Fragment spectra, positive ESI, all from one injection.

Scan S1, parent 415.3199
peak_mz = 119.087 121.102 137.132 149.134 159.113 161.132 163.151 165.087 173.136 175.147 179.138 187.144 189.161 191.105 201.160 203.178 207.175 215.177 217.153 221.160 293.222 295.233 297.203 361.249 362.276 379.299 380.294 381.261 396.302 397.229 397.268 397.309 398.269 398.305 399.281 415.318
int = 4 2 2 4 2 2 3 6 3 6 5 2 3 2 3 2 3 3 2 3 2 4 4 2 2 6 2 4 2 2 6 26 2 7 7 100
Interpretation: Ion formula probably C27H43O3+. Eluted at 397 s.

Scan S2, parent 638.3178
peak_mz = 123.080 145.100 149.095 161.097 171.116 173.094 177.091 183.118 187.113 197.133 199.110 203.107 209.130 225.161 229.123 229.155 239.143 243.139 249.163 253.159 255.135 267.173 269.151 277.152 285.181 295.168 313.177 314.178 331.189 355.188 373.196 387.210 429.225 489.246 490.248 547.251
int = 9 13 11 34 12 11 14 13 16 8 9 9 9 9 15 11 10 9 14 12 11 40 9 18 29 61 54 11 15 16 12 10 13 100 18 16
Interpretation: Tentative formulas, best first: C32H48NO12+ (94% of fragment height). Mass differences fit C3H9NO2 to 547.251. Eluted at 393 s.

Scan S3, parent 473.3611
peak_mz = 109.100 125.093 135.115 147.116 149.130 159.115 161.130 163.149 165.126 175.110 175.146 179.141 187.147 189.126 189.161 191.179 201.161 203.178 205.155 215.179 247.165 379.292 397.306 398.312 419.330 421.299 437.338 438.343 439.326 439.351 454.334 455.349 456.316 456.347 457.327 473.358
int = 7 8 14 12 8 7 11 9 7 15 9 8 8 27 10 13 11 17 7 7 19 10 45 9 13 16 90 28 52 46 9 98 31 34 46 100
ann = [C8H13+] - - [C11H15+] - [C12H15+] - - [C11H17O+] [C12H15O+] [C13H19+] [C12H19O+] [C14H19+] [C13H17O+] - - - - - [C16H23+] - - [C27H41O2+ (loss of C3H8O2)] - [C30H43O+ (loss of 3 H2O)] - [C30H45O2+ (loss of 2 H2O)] - - - - [C30H47O3+ (loss of H2O)] - - [C29H45O4+ (loss of CH4)] [C30H49O4+ precursor]
Interpretation: Composition C30H49O4+; not identified further. This scan alone may not settle the call. (p = 0.95). Eluted at 396 s.
Possible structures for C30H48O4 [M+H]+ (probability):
  0.06 Triptotriterpenic acid A, CC1(C(=O)O)CC(O)C2(C)CCC3(C)C(=CCC4C5(C)CCC(O)C(C)(C)C5CCC43C)C2C1
  0.04 Echinocystic acid, CC1(C)CCC2(C(=O)O)C(O)CC3(C)C(=CCC4C5(C)CCC(O)C(C)(C)C5CCC43C)C2C1
  0.90 none of these

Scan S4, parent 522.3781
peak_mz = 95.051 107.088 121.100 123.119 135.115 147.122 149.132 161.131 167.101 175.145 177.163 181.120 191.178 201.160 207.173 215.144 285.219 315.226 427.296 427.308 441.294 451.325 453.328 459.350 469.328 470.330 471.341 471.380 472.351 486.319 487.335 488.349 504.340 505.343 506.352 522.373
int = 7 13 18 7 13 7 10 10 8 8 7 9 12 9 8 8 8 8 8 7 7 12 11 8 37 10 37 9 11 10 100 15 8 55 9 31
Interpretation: C30H52NO6+; most likely C30H48O6 as [M+NH4]+. No structure assigned. Eluted at 390 s.

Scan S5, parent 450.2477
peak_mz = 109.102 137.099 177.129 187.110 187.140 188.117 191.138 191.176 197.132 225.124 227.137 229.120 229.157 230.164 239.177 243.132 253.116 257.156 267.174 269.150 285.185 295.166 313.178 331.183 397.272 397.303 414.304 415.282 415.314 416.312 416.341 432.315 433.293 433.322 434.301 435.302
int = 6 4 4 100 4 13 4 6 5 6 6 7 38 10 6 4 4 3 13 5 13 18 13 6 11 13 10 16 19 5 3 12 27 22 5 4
ann = [C8H13+] - - [C13H15O+] - - - - [C15H17+] [C16H17O+] - [C15H17O2+] [C16H21O+] - [C18H23+] - - - [C19H23O+] [C18H21O2+] [C19H25O2+] - [C20H25O3+] - - - - - - - - - - - - -
Interpretation: Ion formula probably C24H36NO7+. Another ion of the same compound would help confirm this. (p = 0.69). Eluted at 388 s.

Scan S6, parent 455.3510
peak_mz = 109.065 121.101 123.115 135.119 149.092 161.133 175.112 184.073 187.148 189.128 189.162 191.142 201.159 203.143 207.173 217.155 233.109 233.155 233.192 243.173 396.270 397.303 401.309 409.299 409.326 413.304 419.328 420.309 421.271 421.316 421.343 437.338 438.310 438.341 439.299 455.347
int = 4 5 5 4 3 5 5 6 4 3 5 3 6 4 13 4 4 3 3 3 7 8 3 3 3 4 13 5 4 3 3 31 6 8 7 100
ann = [C7H9O+] - - - - - [C12H15O+] - [C14H19+] [C13H17O+] - [C13H19O+] - [C14H19O+] [C14H23O+] - - [C15H21O2+] [C16H25O+] [C17H23O+] - - [C26H41O3+ (loss of C4H6)] - - [C27H41O3+ (loss of C3H6)] [C30H43O+ (loss of 2 H2O)] - - - - [C30H45O2+ (loss of H2O)] - - - [C30H47O3+ precursor]
Interpretation: Ion formula probably C30H47O3+. (p = 0.81). Eluted at 396 s.

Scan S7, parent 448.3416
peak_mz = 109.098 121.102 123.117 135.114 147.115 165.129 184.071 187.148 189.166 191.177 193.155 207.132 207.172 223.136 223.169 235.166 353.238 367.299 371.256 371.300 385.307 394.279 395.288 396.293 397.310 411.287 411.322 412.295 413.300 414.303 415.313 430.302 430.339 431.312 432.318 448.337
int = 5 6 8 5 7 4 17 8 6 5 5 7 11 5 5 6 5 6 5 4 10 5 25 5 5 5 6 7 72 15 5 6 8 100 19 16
ann = - - - - [C11H15+] - - [C14H19+] - - - - [C14H23O+] - [C14H23O2+] - - [C26H39O+ (loss of CH7NO3)] [C24H35O3+ (loss of C3H11NO)] - [C26H41O2+ (loss of CH5NO2)] - - - - - - - [C27H41O3+ (loss of H2O + NH3)] - - - - [C27H43O4+ (loss of NH3)] - [C27H46NO4+ precursor]
Interpretation: C27H46NO4+; most likely C27H42O4 as [M+NH4]+. No structure assigned. (p = 0.86). Eluted at 398 s.

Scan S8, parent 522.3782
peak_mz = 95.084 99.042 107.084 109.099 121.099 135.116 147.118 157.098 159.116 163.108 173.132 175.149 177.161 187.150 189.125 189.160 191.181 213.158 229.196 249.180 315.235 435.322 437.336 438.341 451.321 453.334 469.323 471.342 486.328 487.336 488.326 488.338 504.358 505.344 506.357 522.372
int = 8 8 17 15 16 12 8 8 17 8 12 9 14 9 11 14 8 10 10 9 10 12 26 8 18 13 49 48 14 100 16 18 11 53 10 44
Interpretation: Composition C30H52NO6+; not identified further. This scan alone may not settle the call. Eluted at 407 s.

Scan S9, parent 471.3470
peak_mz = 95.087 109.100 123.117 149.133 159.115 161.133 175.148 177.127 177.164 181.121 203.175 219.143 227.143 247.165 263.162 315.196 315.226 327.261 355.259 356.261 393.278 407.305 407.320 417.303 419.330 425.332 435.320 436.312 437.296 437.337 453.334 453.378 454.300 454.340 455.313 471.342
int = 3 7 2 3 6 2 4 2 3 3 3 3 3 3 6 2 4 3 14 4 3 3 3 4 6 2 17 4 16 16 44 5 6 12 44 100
ann = [C7H11+] [C8H13+] - - [C12H15+] - [C13H19+] [C12H17O+] [C13H21+] [C11H17O2+] - - [C16H19O+] - [C16H23O3+] [C20H27O3+] - - [C24H35O2+] - [C27H37O2+ (loss of C3H10O2)] - - [C26H41O4+ (loss of C4H6)] - - [C30H43O2+ (loss of 2 H2O)] - - - [C30H45O3+ (loss of H2O)] - - - [C29H43O4+ (loss of CH4)] [C30H47O4+ precursor]
Interpretation: Ion formula probably C30H47O4+. (p = 0.81). Eluted at 393 s.

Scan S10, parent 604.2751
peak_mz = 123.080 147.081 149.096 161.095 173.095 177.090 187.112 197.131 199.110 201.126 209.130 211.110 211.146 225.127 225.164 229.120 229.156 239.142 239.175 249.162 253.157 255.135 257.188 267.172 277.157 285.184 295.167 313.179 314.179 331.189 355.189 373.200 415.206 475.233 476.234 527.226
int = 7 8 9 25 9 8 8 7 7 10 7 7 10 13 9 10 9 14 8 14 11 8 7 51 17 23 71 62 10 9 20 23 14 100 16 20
ann = [C8H11O+] [C10H11O+] [C10H13O+] - - [C11H13O2+] [C13H15O+] - - - - - - [C16H17O+] [C17H21+] - - - - - - - - - - - - - - - - - - - - -
Interpretation: Ion formula probably C29H43NNaO11+. Another ion of the same compound would help confirm this. (p = 0.62). Eluted at 386 s.

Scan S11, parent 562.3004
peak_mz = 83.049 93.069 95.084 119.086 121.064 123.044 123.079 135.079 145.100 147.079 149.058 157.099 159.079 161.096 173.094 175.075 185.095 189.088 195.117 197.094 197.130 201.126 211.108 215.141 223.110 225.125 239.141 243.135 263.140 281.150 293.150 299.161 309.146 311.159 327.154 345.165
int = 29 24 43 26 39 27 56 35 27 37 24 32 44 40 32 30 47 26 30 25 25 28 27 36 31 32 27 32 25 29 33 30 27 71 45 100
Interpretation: Tentative formulas, best first: C30H44NO9+ (100% of fragment height). Eluted at 407 s.

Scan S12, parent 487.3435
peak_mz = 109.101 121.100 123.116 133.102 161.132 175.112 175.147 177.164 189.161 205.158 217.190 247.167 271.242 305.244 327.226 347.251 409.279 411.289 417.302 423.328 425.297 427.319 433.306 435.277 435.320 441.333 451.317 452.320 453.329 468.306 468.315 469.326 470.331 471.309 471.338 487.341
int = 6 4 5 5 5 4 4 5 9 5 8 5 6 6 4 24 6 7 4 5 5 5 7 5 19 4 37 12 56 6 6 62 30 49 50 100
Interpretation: Ion formula probably C30H47O5+. This scan alone may not settle the call. Eluted at 406 s.

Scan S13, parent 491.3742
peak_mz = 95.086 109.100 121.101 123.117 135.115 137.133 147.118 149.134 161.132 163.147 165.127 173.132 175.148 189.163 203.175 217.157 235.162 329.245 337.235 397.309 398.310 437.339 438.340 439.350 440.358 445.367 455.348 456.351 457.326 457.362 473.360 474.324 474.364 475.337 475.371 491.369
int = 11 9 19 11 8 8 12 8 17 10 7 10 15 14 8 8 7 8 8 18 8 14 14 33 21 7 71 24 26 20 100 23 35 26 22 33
ann = [C7H11+] [C8H13+] - - - [C10H17+] [C11H15+] - - - [C11H17O+] [C13H17+] [C13H19+] - - [C15H21O+] - [C22H33O2+] [C20H33O4+] [C27H41O2+ (loss of C3H10O3)] - [C30H45O2+ (loss of 3 H2O)] - - - [C29H49O3+ (loss of CH2O2)] [C30H47O3+ (loss of 2 H2O)] - [C29H45O4+ (loss of CH6O)] - [C30H49O4+ (loss of H2O)] - - [C29H47O5+ (loss of CH4)] - [C30H51O5+ precursor]
Interpretation: Ion formula probably C30H51O5+. (p = 0.76). Eluted at 391 s.

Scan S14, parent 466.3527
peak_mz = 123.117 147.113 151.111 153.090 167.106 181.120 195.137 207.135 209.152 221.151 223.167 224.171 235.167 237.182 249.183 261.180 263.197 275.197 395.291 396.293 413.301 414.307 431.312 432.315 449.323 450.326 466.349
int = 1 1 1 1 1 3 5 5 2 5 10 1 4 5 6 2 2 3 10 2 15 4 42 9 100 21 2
ann = - - - - - - [C12H19O2+] [C13H19O2+] - [C14H21O2+] [C14H23O2+] - - [C15H25O2+] [C16H25O2+] - - - [C27H39O2+ (loss of H9NO3)] - [C27H41O3+ (loss of 2 H2O + NH3)] - [C27H43O4+ (loss of H2O + NH3)] - [C27H45O5+ (loss of NH3)] - [C27H48NO5+ precursor]
Interpretation: C27H48NO5+; most likely C27H44O5 as [M+NH4]+. No structure assigned. (p = 0.86). Eluted at 407 s.

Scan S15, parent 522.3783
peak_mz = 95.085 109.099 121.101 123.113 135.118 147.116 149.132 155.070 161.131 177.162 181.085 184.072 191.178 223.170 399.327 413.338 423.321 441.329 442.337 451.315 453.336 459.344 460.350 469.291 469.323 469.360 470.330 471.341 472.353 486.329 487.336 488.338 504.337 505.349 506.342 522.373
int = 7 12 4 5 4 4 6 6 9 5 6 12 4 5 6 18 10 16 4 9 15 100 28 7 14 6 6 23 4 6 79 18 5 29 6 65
ann = [C7H11+] [C8H13+] - - - [C11H15+] - [C8H11O3+] - [C13H21+] [C10H13O3+] - - [C14H23O2+] [C27H43O2+] [C28H45O2+] [C29H43O2+ (loss of CH9NO4)] - - [C30H43O3+ (loss of H9NO3)] - [C29H47O4+ (loss of CH5NO2)] - - - - [C29H44NO4+ (loss of CH8O2)] - - - [C30H47O5+ (loss of H2O + NH3)] - - [C30H49O6+ (loss of NH3)] [C29H48NO6+ (loss of CH4)] [C30H52NO6+ precursor]
Interpretation: Ion formula probably C30H52NO6+. (p = 0.57). Eluted at 395 s.

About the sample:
Source given for the study: eudicotyledons
Mass spectrometer: Maxis II q-TOF
Preparation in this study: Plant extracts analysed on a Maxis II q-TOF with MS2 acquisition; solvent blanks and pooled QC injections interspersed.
Title: Various plant parts
Tags: Euphorbia, LC-MS
